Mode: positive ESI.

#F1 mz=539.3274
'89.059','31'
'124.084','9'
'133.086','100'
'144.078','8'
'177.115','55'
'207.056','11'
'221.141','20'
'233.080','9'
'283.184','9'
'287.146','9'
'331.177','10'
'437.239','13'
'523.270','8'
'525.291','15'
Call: Fragments with one fitting formula: 144.078 C5H10N3O2+, 89.059 C4H9O2+. Often a marker: 89.059 (polyethylene glycol unit); isomers are possible. Elutes at 3.2 min.

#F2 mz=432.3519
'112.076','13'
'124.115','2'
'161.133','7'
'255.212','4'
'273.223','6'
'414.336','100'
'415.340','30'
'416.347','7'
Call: Best ion formula, uncertain: C27H46NO3+. This scan alone may not settle the call. Elutes at 3.6 min.

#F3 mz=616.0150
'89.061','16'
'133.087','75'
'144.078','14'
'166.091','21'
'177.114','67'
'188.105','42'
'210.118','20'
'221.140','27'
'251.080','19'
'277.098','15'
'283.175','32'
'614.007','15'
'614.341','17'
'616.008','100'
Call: Fragments with one fitting formula: 133.087 C6H13O3+, 89.061 C4H9O2+. Often a marker: 133.087 (polyethylene glycol unit), 89.061 (polyethylene glycol unit); isomers are possible. Elutes at 3.4 min.

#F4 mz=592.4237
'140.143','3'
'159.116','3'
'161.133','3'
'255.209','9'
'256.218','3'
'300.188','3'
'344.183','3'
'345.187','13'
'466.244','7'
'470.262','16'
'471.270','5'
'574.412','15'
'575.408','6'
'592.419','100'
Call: Losses from the precursor: H2O to 574.412. Fragments with one fitting formula: 161.133 C12H17+. Elutes at 3.1 min.

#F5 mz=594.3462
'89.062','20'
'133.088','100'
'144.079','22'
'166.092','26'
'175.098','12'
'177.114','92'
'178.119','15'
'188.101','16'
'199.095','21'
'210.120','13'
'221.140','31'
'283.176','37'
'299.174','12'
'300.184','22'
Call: Fragments with one fitting formula: 133.088 C6H13O3+. Often a marker: 133.088 (polyethylene glycol unit); isomers are possible. Elutes at 3.4 min.

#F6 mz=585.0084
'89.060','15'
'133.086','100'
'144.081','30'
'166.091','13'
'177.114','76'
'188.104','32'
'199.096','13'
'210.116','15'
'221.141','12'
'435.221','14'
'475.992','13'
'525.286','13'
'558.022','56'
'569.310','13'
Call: Fragments with one fitting formula: 144.081 C10H10N+, 89.060 C4H9O2+. Elutes at 3.3 min.

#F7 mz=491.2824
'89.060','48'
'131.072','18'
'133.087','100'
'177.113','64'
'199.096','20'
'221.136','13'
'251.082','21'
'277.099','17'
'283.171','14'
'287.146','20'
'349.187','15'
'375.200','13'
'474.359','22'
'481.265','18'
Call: Fragments with one fitting formula: 131.072 C6H11O3+, 89.060 C4H9O2+. Often a marker: 89.060 (polyethylene glycol unit); isomers are possible. Elutes at 3.1 min.

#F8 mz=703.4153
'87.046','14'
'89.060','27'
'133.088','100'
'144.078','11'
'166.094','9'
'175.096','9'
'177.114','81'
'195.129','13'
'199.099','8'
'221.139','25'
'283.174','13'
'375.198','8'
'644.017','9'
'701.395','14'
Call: Fragments with one fitting formula: 89.060 C4H9O2+, 87.046 C4H7O2+. Often a marker: 89.060 (polyethylene glycol unit); isomers are possible. Elutes at 3.1 min.

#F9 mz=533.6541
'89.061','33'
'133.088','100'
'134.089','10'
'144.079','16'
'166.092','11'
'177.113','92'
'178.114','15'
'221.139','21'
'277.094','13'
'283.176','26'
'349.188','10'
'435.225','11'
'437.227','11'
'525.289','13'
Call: Fragments with one fitting formula: 133.088 C6H13O3+, 89.061 C4H9O2+. Often a marker: 133.088 (polyethylene glycol unit), 89.061 (polyethylene glycol unit); isomers are possible. Elutes at 3.2 min.

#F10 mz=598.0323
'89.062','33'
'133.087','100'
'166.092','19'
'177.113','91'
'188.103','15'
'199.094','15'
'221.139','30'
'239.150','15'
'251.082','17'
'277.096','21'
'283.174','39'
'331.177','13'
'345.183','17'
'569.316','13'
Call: Fragments with one fitting formula: 133.087 C6H13O3+. Often a marker: 133.087 (polyethylene glycol unit); isomers are possible. Elutes at 3.4 min.

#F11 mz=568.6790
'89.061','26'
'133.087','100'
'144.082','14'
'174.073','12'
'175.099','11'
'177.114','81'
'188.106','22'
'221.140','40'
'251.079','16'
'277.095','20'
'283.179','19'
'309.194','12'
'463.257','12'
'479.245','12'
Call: Fragments with one fitting formula: 144.082 C10H10N+, 133.087 C6H13O3+, 89.061 C4H9O2+. Often a marker: 133.087 (polyethylene glycol unit), 89.061 (polyethylene glycol unit); isomers are possible. Elutes at 3.3 min.

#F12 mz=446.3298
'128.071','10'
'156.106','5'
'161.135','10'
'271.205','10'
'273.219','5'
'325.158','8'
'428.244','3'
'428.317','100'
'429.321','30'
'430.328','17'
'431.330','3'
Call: Ion formula C27H44NO4+; adduct and structure open. This scan alone may not settle the call. (p = 0.97). Elutes at 3.2 min.
Peak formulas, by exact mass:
  128.071 = C6H10NO2+
  428.317 = C27H42NO3+

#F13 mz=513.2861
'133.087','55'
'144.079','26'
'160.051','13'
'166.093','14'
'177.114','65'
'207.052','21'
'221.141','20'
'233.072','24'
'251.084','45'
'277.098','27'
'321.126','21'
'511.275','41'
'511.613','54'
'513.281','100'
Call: Fragments with one fitting formula: 133.087 C6H13O3+. Often a marker: 133.087 (polyethylene glycol unit); isomers are possible. Elutes at 3.1 min.

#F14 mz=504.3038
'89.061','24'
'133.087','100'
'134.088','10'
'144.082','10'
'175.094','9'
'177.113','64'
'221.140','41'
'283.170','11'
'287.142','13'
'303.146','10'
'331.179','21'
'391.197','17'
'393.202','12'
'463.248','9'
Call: Likely formula C21H42O12 ([M+NH4]+, ion C21H46NO12+). This scan alone may not settle the call. (p = 0.72). Elutes at 3.2 min.
Structure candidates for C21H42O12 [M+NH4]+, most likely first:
  COC(=O)COCCOCCOCCOCCOCCOCCOCCOCCOCCO (23%)
  O=C(O)CCOCCOCCOCCOCCOCCOCCOCCOCCOCCO (19%)
  other (58%)
Peak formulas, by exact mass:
  89.061 = C4H9O2+
  133.087 = C6H13O3+
  177.113 = C8H17O4+
  221.140 = C10H21O5+

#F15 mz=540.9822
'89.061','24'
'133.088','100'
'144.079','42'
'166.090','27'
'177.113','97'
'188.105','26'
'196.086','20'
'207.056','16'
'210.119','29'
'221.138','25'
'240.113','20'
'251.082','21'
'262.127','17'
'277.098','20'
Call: Fragments with one fitting formula: 133.088 C6H13O3+, 89.061 C4H9O2+. Often a marker: 133.088 (polyethylene glycol unit), 89.061 (polyethylene glycol unit); isomers are possible. Elutes at 3.2 min.

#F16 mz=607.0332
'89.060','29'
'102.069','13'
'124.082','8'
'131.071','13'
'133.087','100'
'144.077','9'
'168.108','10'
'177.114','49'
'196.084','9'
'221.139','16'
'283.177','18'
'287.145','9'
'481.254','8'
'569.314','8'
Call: Fragments with one fitting formula: 144.077 C5H10N3O2+, 133.087 C6H13O3+, 89.060 C4H9O2+. Often a marker: 133.087 (polyethylene glycol unit), 89.060 (polyethylene glycol unit); isomers are possible. Elutes at 3.4 min.

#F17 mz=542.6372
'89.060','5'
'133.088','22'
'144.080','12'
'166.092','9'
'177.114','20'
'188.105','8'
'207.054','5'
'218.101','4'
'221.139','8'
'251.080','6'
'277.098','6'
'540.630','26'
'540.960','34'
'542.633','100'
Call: Fragments with one fitting formula: 133.088 C6H13O3+, 89.060 C4H9O2+. Often a marker: 133.088 (polyethylene glycol unit); isomers are possible. Elutes at 3.2 min.

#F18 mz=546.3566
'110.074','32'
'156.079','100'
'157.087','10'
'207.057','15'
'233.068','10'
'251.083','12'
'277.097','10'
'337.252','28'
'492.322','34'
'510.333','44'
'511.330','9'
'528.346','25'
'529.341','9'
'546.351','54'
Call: Losses from the precursor: H2O to 528.346, 2 H2O to 510.333. Fragments with one fitting formula: 157.087 C8H13O3+. Elutes at 3.2 min.

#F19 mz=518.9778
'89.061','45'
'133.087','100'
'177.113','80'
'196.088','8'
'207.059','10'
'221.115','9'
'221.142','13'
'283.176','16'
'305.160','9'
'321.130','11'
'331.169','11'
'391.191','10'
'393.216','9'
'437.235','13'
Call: Fragments with one fitting formula: 133.087 C6H13O3+, 89.061 C4H9O2+. Often a marker: 133.087 (polyethylene glycol unit), 89.061 (polyethylene glycol unit); isomers are possible. Elutes at 3.2 min.

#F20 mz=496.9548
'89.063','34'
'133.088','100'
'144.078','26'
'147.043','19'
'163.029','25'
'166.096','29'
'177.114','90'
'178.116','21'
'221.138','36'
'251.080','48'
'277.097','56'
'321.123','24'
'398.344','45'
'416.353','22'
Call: Fragments with one fitting formula: 133.088 C6H13O3+. Often a marker: 133.088 (polyethylene glycol unit); isomers are possible. Elutes at 3.1 min.

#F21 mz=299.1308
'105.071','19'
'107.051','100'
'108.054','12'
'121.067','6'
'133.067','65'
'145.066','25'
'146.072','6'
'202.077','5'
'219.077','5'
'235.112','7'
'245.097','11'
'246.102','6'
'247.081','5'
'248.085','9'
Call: Ion formula C18H19O4+; adduct and structure open. This scan alone may not settle the call. (p = 0.94). Elutes at 3.5 min.
Structure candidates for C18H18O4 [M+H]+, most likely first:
  Enterolactone, O=C1OCC(Cc2cccc(O)c2)C1Cc1cccc(O)c1 (21%)
  3,4-bis[(4-hydroxyphenyl)methyl]oxolan-2-one, O=C1OCC(Cc2ccc(O)cc2)C1Cc1ccc(O)cc1 (6%)
  other (73%)
Peak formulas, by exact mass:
  105.071 = C8H9+
  107.051 = C7H7O+
  145.066 = C10H9O+
  235.112 = C17H15O+
  245.097 = C18H13O+

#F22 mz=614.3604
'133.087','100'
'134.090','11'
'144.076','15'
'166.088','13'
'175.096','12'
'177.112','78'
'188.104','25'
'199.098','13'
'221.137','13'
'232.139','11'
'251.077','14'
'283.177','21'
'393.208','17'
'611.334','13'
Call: Fragments with one fitting formula: 166.088 C9H12NO2+. Elutes at 3.4 min.

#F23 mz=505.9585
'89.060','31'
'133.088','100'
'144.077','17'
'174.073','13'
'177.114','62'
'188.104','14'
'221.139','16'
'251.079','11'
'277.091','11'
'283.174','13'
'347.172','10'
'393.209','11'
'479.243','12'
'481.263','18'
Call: Fragments with one fitting formula: 144.077 C5H10N3O2+, 133.088 C6H13O3+, 89.060 C4H9O2+. Often a marker: 133.088 (polyethylene glycol unit), 89.060 (polyethylene glycol unit); isomers are possible. Elutes at 3.2 min.

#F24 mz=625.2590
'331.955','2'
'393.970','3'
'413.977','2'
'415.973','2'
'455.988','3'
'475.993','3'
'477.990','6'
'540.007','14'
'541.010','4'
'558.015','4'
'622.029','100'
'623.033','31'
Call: Best ion formula, uncertain: C36H37N2O8+. Some main peaks are unassigned, so the spectrum may be mixed. Elutes at 3.2 min.

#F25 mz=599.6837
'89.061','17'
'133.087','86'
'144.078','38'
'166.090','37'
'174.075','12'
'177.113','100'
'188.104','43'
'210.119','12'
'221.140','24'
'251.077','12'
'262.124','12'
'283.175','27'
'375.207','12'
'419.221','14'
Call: Fragments with one fitting formula: 133.087 C6H13O3+, 89.061 C4H9O2+. Often a marker: 133.087 (polyethylene glycol unit), 89.061 (polyethylene glycol unit); isomers are possible. Elutes at 3.4 min.

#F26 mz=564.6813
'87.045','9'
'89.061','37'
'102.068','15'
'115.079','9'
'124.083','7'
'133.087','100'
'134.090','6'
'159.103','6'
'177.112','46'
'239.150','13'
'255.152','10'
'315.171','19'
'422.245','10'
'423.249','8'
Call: Fragments with one fitting formula: 89.061 C4H9O2+, 87.045 C4H7O2+. Often a marker: 89.061 (polyethylene glycol unit); isomers are possible. Elutes at 3.3 min.

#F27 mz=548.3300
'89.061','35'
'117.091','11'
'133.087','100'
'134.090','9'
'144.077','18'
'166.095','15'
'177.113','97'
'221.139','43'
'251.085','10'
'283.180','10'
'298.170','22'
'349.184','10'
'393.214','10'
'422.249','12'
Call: Best ion formula, uncertain: C23H50NO13+. (p = 0.58). Elutes at 3.3 min.
Structure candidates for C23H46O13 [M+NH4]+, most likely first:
  O=C(O)CCOCCOCCOCCOCCOCCOCCOCCOCCOCCOCCO (22%)
  COC(=O)COCCOCCOCCOCCOCCOCCOCCOCCOCCOCCO (9%)
  other (69%)
Peak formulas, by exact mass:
  89.061 = C4H9O2+
  117.091 = C6H13O2+
  133.087 = C6H13O3+
  177.113 = C8H17O4+
  221.139 = C10H21O5+

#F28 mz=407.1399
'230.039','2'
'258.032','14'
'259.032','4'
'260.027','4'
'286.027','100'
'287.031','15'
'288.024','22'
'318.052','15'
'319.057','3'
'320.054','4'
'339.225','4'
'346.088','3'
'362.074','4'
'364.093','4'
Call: Amlodipine metabolite M9, CCOC(=O)c1c(COCCN)nc(C)c(C(=O)OC)c1-c1ccccc1Cl; C20H23ClN2O5, [M+H]+. No standard was run. Some main peaks are unassigned, so the spectrum may be mixed. Elutes at 3.1 min.

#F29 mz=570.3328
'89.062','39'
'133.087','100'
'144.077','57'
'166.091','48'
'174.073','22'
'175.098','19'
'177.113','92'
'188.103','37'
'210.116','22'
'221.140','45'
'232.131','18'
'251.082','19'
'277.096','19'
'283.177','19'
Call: Fragments with one fitting formula: 144.077 C5H10N3O2+, 133.087 C6H13O3+. Often a marker: 133.087 (polyethylene glycol unit); isomers are possible. Elutes at 3.3 min.

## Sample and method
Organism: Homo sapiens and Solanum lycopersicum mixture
Acquired on: maXis
Material: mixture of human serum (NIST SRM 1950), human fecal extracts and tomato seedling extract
Extract: 70/30 methanol/water, SPE Oasis HLB
Serum percent: 40
Project: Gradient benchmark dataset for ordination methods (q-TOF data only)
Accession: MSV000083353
